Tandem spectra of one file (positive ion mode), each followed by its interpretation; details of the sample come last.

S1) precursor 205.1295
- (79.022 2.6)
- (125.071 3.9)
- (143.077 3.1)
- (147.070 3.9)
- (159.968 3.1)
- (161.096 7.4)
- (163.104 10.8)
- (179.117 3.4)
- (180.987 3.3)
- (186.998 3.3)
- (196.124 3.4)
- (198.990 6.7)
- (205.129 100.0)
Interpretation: Tentative composition C10H18N2NaO+. This scan alone may not settle the call. Retention time: 2.6 min.

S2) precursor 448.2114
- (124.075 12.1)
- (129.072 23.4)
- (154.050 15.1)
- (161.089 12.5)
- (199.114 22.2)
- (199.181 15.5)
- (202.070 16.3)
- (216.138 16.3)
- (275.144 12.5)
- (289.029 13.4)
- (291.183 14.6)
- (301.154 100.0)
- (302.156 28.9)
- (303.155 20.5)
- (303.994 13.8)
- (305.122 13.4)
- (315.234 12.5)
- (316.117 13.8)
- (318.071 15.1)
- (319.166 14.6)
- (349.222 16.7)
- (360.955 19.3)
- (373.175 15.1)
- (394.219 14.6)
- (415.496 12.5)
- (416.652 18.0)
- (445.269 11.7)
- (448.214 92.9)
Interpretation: Precursor loses C5H7NO3 to 319.166. Ranked ion formulas (unconfirmed): C19H34N3O7S+ (score 0.12, explains 77%). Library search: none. Retention time: 2.5 min.

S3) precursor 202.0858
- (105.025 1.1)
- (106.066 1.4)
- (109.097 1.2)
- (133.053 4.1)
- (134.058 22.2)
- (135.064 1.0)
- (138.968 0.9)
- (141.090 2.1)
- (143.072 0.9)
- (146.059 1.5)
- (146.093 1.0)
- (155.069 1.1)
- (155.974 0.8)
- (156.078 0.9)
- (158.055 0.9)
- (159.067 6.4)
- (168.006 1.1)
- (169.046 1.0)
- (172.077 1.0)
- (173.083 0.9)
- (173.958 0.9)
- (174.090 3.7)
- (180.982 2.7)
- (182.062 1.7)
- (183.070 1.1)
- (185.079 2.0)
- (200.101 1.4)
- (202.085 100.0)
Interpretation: Ion C12H12NO2+, likely [M+H]+ of C12H11NO2; structure open. Retention time: 2.3 min.

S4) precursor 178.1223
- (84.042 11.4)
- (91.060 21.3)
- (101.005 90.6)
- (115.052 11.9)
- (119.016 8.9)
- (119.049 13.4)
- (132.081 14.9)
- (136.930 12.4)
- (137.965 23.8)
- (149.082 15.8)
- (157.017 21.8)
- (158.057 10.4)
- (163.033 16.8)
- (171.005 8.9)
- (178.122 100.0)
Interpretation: Ion C11H16NO+, likely [M+H]+ of C11H15NO; structure open. Much of the strong signal is not assigned to this ion. Retention time: 2.4 min.

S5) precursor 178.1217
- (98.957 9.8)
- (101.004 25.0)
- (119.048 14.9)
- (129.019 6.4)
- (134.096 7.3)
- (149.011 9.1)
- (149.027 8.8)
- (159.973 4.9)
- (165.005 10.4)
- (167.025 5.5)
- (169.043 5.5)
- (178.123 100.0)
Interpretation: Tentative composition C11H16NO+. This scan alone may not settle the call. Retention time: 2.5 min.

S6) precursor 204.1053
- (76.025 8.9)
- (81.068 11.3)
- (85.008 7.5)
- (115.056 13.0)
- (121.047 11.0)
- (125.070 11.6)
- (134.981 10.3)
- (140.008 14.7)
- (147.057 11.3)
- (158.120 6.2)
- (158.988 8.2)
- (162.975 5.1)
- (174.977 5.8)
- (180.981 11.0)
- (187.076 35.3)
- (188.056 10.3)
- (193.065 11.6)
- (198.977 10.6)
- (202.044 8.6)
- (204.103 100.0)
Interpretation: The ion is C9H18NO2S+. This scan alone may not settle the call. Retention time: 2.2 min.

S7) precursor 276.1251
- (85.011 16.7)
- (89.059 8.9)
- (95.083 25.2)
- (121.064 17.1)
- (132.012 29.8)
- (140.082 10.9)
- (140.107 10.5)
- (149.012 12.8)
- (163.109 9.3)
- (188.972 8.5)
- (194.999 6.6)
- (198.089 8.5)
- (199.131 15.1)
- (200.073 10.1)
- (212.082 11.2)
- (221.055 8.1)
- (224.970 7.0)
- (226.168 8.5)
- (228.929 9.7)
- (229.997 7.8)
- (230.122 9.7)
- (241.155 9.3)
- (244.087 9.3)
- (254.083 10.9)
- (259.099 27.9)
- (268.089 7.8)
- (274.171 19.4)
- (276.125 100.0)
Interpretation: Precursor loses NH3 to 259.099. Low-mass fragments fit 89.059 C4H9O2+. No confident formula. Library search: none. Retention time: 2.2 min.

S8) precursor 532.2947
- (119.084 13.3)
- (126.022 33.2) C2H8NO3S+
- (145.105 13.7) C8H17S+
- (147.120 29.4) C8H19S+
- (157.101 11.5) C12H13+
- (187.141 13.5)
- (197.130 11.3) C15H17+
- (211.144 15.3)
- (213.161 11.3)
- (225.127 10.8) C16H17O+
- (225.162 13.9) C17H21+
- (227.177 17.0) C17H23+
- (255.214 11.3) C16H31S+
- (307.241 33.2) C23H31+
- (337.252 24.6) C24H33O+
- (387.194 15.3)
- (460.250 22.1) C26H38NO4S+ (loss of H8O4)
- (462.268 19.0)
- (478.110 13.3)
- (478.265 100.0)
- (479.254 23.0)
- (480.267 41.6)
- (481.279 13.3)
- (496.272 33.6) C26H42NO6S+ (loss of 2 H2O)
- (498.279 21.2)
- (514.289 17.0)
- (515.294 13.0)
- (532.293 11.3) precursor
Interpretation: Tentative composition C26H46NO8S+. Retention time: 2.6 min.
Possible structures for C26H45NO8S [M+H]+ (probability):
  CC(CCC(=O)NCCS(=O)(=O)O)C1CCC2(O)C3C(O)CC4CC(O)CC(O)C4(C)C3CCC12C (0.07)
  CC(CC(O)C(=O)NCCS(=O)(=O)O)C1CC(O)C2C3C(O)CC4CC(O)CCC4(C)C3CCC12C (0.04)
  CC(CCC(=O)NCCS(=O)(=O)O)C1CCC2C3C(O)CC4C(O)C(O)CCC4(C)C3CC(O)C12C (0.03)
  CC(CC(O)C(=O)NCCS(=O)(=O)O)C1CCC2C3C(O)CC4CC(O)CCC4(C)C3CC(O)C12C (0.03)
  something else (0.83)

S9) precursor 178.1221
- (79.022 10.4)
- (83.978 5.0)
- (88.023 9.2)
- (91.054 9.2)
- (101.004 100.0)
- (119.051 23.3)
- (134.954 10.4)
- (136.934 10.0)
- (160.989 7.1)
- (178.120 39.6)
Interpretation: Tentative composition C11H16NO+. This scan alone may not settle the call. Much of the strong signal is not assigned to this ion. Retention time: 2.4 min.

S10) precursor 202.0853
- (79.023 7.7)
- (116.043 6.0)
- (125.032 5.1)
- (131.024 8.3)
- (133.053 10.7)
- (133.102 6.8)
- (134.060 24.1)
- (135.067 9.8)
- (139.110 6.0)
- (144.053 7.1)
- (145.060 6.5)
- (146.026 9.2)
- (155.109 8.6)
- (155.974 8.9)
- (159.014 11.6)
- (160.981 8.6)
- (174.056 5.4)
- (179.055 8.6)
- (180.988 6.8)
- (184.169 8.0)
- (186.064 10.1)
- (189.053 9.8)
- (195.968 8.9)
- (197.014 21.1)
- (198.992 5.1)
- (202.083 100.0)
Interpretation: Low-mass fragments fit 133.102 C10H13+. No confident formula. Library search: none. Retention time: 2.3 min.

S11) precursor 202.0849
- (116.041 2.1)
- (117.054 1.7)
- (118.063 2.3)
- (118.942 2.0)
- (121.099 1.5)
- (124.037 2.8)
- (129.062 1.6)
- (133.050 2.6)
- (133.893 1.4)
- (134.059 33.2) C8H8NO+ (loss of C4H4O)
- (135.057 2.9)
- (138.089 1.9)
- (139.112 2.4)
- (143.108 1.4)
- (146.060 2.3) C9H8NO+ (loss of C3H4O)
- (157.966 1.8)
- (160.070 2.0)
- (162.007 1.5)
- (162.973 1.8)
- (165.069 2.1)
- (174.054 2.1) C10H8NO2+ (loss of C2H4)
- (174.093 3.8)
- (177.957 2.3)
- (178.046 3.6)
- (179.003 1.9)
- (184.073 3.0)
- (189.036 2.3)
- (202.086 100.0) precursor
Interpretation: Ion C12H12NO2+, likely [M+H]+ of C12H11NO2; structure open. This scan alone may not settle the call. Retention time: 2.3 min.

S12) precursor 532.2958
- (126.024 49.5)
- (157.098 21.1)
- (159.115 20.2) C12H15+
- (169.101 22.0) C13H13+
- (201.161 23.4)
- (211.147 17.4) C16H19+
- (212.150 23.9)
- (225.125 23.4) C16H17O+
- (253.193 26.6) C19H25+
- (263.187 15.6)
- (278.962 17.9)
- (335.234 27.5) C24H31O+
- (337.254 61.9)
- (344.015 18.3)
- (387.135 17.9)
- (411.257 27.5) C23H39O4S+
- (460.250 19.3) C26H38NO4S+ (loss of H8O4)
- (478.264 69.3) C26H40NO5S+ (loss of 3 H2O)
- (479.265 39.0) C23H43O8S+ (loss of C3H3N)
- (480.210 17.4)
- (480.272 67.4)
- (481.246 16.5)
- (496.270 85.8) C26H42NO6S+ (loss of 2 H2O)
- (507.097 17.9)
- (510.147 24.3)
- (514.283 100.0) C26H44NO7S+ (loss of H2O)
- (515.285 23.9)
- (516.293 28.0)
Interpretation: Tentative composition C26H46NO8S+. This scan alone may not settle the call. Retention time: 2.6 min.
Possible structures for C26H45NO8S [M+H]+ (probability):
  CC(CCC(=O)NCCS(=O)(=O)O)C1CCC2C3C(O)CC4C(O)C(O)CCC4(C)C3CC(O)C12C (0.09)
  CCC12CCC(O)CC1C(O)C(O)C1C3CCC(C(C)CCC(=O)NCCS(=O)(=O)O)C3C(O)CC12 (0.05)
  CC(CC(O)C(=O)NCCS(=O)(=O)O)C1CCC2C3C(O)CC4CC(O)CCC4(C)C3CC(O)C12C (0.04)
  CC(CCC(=O)NCCS(=O)(=O)O)C1CCC2C3C(O)C(O)C4CC(O)CCC4(C)C3CC(O)C12C (in silico) (0.03)
  something else (0.79)

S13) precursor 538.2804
- (126.025 4.7)
- (148.004 70.2) C2H7NNaO3S+
- (150.000 6.2)
- (166.012 3.6)
- (272.167 3.3)
- (276.082 3.6)
- (312.323 3.6)
- (376.256 6.3)
- (394.242 5.3) C22H36NO3S+
- (411.251 3.6)
- (412.282 3.3)
- (413.257 5.4) C19H41O7S+
- (463.115 3.3)
- (482.283 4.4)
- (484.249 6.3)
- (500.226 3.6)
- (502.260 36.9)
- (503.256 9.9)
- (504.257 6.2)
- (506.796 3.8)
- (518.236 6.6)
- (518.266 5.2)
- (519.261 5.2)
- (520.269 18.6) C26H43NNaO6S+ (loss of H2O)
- (521.276 4.7)
- (536.036 3.8)
- (536.250 11.8)
- (538.280 100.0) precursor
Interpretation: Ion C26H45NNaO7S+, likely [M+Na]+ of C26H45NO7S; structure open. Retention time: 2.5 min.

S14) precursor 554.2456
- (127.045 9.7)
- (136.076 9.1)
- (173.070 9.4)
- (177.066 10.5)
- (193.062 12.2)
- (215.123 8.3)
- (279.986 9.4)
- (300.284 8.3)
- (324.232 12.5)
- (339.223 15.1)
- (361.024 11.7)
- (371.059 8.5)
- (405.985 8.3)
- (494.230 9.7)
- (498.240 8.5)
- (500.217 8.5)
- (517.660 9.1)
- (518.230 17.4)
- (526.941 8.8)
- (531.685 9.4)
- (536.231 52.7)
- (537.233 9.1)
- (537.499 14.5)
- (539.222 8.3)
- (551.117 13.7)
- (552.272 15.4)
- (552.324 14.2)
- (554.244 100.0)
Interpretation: Precursor loses H2O to 536.231. No confident formula. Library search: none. Retention time: 2.5 min.

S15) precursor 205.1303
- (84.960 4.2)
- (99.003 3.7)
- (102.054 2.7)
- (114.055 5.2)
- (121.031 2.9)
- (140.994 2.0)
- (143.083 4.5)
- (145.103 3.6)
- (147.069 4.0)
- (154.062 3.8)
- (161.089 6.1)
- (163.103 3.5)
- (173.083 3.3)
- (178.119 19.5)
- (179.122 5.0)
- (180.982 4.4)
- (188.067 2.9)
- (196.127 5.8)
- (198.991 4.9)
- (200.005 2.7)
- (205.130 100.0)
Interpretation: The ion is C10H18N2NaO+. This scan alone may not settle the call. Retention time: 2.5 min.

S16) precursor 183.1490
- (74.954 4.1)
- (79.017 2.9)
- (85.098 5.5)
- (97.967 10.0)
- (103.947 3.6)
- (109.065 3.7)
- (113.962 3.2)
- (117.996 4.7)
- (120.919 4.4)
- (126.041 3.7)
- (137.058 3.6)
- (141.956 2.5)
- (142.047 3.4)
- (142.955 2.8)
- (148.123 3.6)
- (150.951 3.9)
- (151.066 5.1)
- (154.061 3.0)
- (155.044 3.3)
- (156.138 99.5) C9H18NO+ (loss of HCN)
- (157.142 9.5)
- (159.970 29.2)
- (160.069 3.6)
- (165.051 3.4)
- (167.106 2.8)
- (173.014 3.9)
- (179.112 3.9)
- (183.148 100.0) precursor
Interpretation: Tentative composition C10H19N2O+. Retention time: 2.6 min.

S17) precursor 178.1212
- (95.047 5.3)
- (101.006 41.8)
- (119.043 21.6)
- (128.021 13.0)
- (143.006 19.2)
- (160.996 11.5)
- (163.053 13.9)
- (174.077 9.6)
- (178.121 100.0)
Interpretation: Tentative composition C11H16NO+. This scan alone may not settle the call. Much of the strong signal is not assigned to this ion. Retention time: 2.5 min.

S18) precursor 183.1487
- (85.066 2.8)
- (86.958 3.2)
- (97.972 3.9)
- (113.964 6.4)
- (115.979 2.6)
- (120.947 2.9)
- (123.020 3.1)
- (125.954 2.2)
- (143.086 2.3)
- (155.975 2.1)
- (156.077 3.8)
- (156.138 100.0) C9H18NO+ (loss of HCN)
- (157.139 12.1)
- (159.009 5.0)
- (159.970 14.7)
- (160.972 2.7)
- (160.999 2.2)
- (161.098 7.3)
- (178.976 2.2)
- (183.148 54.9) precursor
Interpretation: Ion C10H19N2O+, likely [M+H]+ of C10H18N2O; structure open. This scan alone may not settle the call. Retention time: 2.5 min.

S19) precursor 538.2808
- (85.065 9.8) C5H9O+
- (148.002 100.0)
- (149.998 21.1) C5H5NNaOS+
- (152.945 9.8)
- (170.115 10.2) C7H17NNaO2+
- (177.039 10.2) C6H9O6+
- (187.112 13.7) C13H15O+
- (192.029 9.5)
- (341.931 9.8)
- (360.223 9.8)
- (407.141 10.2)
- (409.909 11.6)
- (410.206 10.2)
- (424.985 13.7)
- (438.253 17.2) C20H40NO7S+
- (480.029 10.9)
- (482.272 15.8)
- (484.246 21.1)
- (498.489 23.9)
- (502.259 18.2)
- (507.495 27.0)
- (519.005 10.5)
- (521.263 19.3)
- (522.902 10.2)
- (528.502 22.8)
- (530.271 14.0)
- (535.935 11.6)
- (538.281 99.7) precursor
Interpretation: Tentative composition C26H45NNaO7S+. Retention time: 2.5 min.

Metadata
Organism: Mus musculus
Mass spectrometer: maXis
Title: CalTech murine model autism study
